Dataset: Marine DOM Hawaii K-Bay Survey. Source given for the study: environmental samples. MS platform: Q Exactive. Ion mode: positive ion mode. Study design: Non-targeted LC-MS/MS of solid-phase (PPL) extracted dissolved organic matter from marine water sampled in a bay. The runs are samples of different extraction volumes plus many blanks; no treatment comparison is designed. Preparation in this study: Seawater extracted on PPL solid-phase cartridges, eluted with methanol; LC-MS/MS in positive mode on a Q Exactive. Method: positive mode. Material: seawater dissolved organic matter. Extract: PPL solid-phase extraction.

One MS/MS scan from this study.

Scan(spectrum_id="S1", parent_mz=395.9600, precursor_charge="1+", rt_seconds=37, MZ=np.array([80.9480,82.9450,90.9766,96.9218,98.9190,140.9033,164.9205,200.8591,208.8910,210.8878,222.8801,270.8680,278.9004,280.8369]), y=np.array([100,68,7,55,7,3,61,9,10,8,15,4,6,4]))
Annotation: Reads as inorganic or metal-containing ion. (p = 0.80)
